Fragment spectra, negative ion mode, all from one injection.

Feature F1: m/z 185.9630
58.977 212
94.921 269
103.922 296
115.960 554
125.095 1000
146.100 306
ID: Reads as inorganic or metal-containing ion. This scan alone may not settle the call. Estimated probability 0.78. Retention time: 11.8 min. Collision energy 35.

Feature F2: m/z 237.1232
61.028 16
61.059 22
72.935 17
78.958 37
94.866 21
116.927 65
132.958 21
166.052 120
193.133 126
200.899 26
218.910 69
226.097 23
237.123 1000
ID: Tentative composition C12H17N2O3-. This scan alone may not settle the call. Retention time: 11.9 min. Collision energy 35.

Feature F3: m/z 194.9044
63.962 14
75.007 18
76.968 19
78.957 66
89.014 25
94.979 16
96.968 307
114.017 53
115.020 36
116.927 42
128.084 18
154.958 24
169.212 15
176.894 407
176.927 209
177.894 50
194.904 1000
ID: Reads as inorganic or metal-containing ion. Estimated probability 0.80. Retention time: 11.9 min. Collision energy 35.

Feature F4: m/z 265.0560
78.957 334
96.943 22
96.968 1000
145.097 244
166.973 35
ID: Reads as inorganic or metal-containing ion. Estimated probability 0.80. Retention time: 11.9 min. Collision energy 40.

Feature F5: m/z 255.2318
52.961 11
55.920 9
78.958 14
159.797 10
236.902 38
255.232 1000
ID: The ion is C16H31O2-. Retention time: 12.0 min. Collision energy 35.

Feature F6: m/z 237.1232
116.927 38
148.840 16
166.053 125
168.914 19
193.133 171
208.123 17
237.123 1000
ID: Tentative composition C12H17N2O3-. This scan alone may not settle the call. Retention time: 12.2 min. Collision energy 35.

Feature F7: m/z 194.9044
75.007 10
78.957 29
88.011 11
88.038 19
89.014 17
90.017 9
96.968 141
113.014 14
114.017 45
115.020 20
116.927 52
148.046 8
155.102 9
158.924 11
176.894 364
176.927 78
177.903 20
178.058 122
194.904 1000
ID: Reads as inorganic or metal-containing ion. Estimated probability 0.80. Retention time: 12.2 min. Collision energy 35.

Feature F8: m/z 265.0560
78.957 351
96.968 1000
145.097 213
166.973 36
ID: Reads as inorganic or metal-containing ion. Estimated probability 0.80. Retention time: 12.3 min. Collision energy 40.

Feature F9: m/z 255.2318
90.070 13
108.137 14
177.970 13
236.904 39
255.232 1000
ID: Tentative composition C16H31O2-. Retention time: 12.4 min. Collision energy 35.

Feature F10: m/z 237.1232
73.027 15
158.924 54
166.052 105 (C8H8NO3- (C4H9N lost))
193.133 138 (C11H17N2O- (CO2 lost))
237.123 1000 (precursor)
ID: Tentative composition C12H17N2O3-. This scan alone may not settle the call. Estimated probability 0.87. Retention time: 12.6 min. Collision energy 35.

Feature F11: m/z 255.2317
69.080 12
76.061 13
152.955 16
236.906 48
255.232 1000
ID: The ion is C16H31O2-. Retention time: 12.8 min. Collision energy 35.

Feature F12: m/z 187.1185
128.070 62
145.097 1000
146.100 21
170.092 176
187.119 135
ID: Tentatively Homoarginine, N=C(N)NCCCCC(N)C(=O)O (C7H16N4O2, [M-H]-). Much of the strong signal is not assigned to this ion. Retention time: 12.9 min. Collision energy 35.

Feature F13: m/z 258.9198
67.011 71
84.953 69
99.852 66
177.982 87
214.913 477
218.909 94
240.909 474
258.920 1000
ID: Reads as inorganic or metal-containing ion. Estimated probability 0.80. Retention time: 13.0 min. Collision energy 35.

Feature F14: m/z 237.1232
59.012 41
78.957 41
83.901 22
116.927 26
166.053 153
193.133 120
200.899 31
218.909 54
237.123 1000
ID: Tentative composition C12H17N2O3-. This scan alone may not settle the call. Retention time: 13.0 min. Collision energy 35.

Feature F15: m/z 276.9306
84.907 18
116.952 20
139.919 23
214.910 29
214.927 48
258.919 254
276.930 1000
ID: Reads as inorganic or metal-containing ion. This scan alone may not settle the call. Estimated probability 0.78. Retention time: 13.0 min. Collision energy 35.

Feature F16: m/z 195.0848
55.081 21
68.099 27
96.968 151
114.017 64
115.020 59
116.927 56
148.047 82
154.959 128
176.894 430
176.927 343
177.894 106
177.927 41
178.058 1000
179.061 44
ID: Tentative composition C6H12N4NaO2-. Another ion of the same compound would help confirm this. The spectrum may be mixed. Retention time: 13.1 min. Collision energy 35.

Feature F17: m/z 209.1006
87.007 30
162.064 52
169.097 30
192.074 1000 (C7H11N3NaO2- (NH3 lost))
ID: Tentatively Homoarginine, N=C(N)NCCCCC(N)C(=O)O (C7H16N4O2, [M+Na-2H]-). Likely class: Carboxylic acids and derivatives. Another ion of the same compound would help confirm this. Estimated probability 0.58. Retention time: 13.1 min. Collision energy 35.

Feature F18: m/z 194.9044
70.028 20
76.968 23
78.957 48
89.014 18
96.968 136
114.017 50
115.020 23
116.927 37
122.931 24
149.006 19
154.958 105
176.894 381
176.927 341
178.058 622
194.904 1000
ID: Reads as inorganic or metal-containing ion. Estimated probability 0.80. The spectrum may be mixed. Retention time: 13.1 min. Collision energy 35.

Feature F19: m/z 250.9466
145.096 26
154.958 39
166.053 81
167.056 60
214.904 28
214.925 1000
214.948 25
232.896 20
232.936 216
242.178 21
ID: Reads as inorganic or metal-containing ion. Estimated probability 0.80. Retention time: 13.3 min. Collision energy 35.

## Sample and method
Organism: Mus musculus
Acquired on: Thermo Q Exactive Orbitrap
Preparation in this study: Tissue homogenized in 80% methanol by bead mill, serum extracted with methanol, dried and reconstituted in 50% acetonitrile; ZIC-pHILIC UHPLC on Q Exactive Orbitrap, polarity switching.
Time: embryonic day 12
Health: diabetic pregnancy (hyperglycemic)
Treatment: 13C-glucose infusion of dam for 3 hours
Genotype: Akita diabetic dam
Material: maternal serum
Study: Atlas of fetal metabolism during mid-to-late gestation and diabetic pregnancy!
